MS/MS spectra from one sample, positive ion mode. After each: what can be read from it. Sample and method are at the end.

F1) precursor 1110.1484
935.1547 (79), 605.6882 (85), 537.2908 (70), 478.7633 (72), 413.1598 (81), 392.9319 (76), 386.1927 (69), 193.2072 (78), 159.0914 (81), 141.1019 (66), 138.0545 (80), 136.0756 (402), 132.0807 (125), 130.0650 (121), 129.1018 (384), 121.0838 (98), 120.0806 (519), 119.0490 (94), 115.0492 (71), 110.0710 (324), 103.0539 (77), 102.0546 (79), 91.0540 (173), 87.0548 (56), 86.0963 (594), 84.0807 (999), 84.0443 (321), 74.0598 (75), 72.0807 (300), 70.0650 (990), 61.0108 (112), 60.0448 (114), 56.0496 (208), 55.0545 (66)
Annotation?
Low-mass fragments fit 159.0914 C10H11N2+, 136.0756 C8H10NO+, 132.0807 C9H10N+, 130.0650 C9H8N+, 120.0806 C8H10N+, 110.0710 C5H8N3+, 103.0539 C8H7+, 102.0546 C4H8NO2+, 91.0540 C7H7+, 87.0548 C3H7N2O+, 86.0963 C5H12N+, 84.0807 C5H10N+, 84.0443 C4H6NO+, 74.0598 C3H8NO+, 72.0807 C4H10N+, 70.0650 C4H8N+, 60.0448 C2H6NO+, 56.0496 C3H6N+, 55.0545 C4H7+. No formula scored well. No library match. Eluted at 5.9 min.

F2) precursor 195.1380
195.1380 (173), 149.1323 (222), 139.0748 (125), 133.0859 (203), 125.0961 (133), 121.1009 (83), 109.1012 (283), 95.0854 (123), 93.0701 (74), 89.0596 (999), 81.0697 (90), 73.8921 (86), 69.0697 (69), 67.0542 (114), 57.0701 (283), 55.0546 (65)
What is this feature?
Ion C12H19O2+, likely [M+H]+ of C12H18O2; structure open. Confidence 0.83. Eluted at 5.9 min.
Fragment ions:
  m/z 55.0546 C4H7+
  m/z 57.0701 C4H9+
  m/z 67.0542 C5H7+
  m/z 69.0697 C5H9+
  m/z 81.0697 C6H9+
  m/z 93.0701 C7H9+
  m/z 95.0854 C7H11+
  m/z 109.1012 C8H13+ (C4H6O2 lost)
  m/z 121.1009 C9H13+ (C3H6O2 lost)
  m/z 125.0961 C8H13O+ (C4H6O lost)
  m/z 139.0748 C8H11O2+ (C4H8 lost)
  m/z 149.1323 C11H17+ (CH2O2 lost)
  m/z 195.1380 C12H19O2+ (precursor)

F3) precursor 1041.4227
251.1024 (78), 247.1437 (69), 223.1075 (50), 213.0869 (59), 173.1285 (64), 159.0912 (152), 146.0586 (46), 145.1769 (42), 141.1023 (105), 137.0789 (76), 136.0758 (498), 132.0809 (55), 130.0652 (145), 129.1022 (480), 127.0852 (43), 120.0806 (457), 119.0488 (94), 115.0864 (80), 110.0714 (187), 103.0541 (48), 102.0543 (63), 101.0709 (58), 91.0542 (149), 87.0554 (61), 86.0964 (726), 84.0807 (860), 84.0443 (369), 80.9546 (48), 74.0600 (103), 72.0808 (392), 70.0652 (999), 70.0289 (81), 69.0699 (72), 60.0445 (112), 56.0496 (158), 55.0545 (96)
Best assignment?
Low-mass fragments fit 173.1285 C8H17N2O2+, 159.0912 C10H11N2+, 141.1023 C7H13N2O+, 136.0758 C8H10NO+, 132.0809 C9H10N+, 130.0652 C9H8N+, 129.1022 C6H13N2O+, 120.0806 C8H10N+, 115.0864 C5H11N2O+, 110.0714 C5H8N3+, 102.0543 C4H8NO2+, 101.0709 C4H9N2O+, 91.0542 C7H7+, 87.0554 C3H7N2O+, 86.0964 C5H12N+, 84.0807 C5H10N+, 84.0443 C4H6NO+, 74.0600 C3H8NO+, 72.0808 C4H10N+, 70.0652 C4H8N+, 70.0289 C3H4NO+, 69.0699 C5H9+, 60.0445 C2H6NO+, 56.0496 C3H6N+, 55.0545 C4H7+. No formula scored well. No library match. Eluted at 6.0 min.

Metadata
Organism: Mus musculus
Instrument: Q Exactive
Material: feces
Method: Q Exactive
Strain: C57BL/6J
Study: Hyperglycemic Gut Antibiotic Resilience
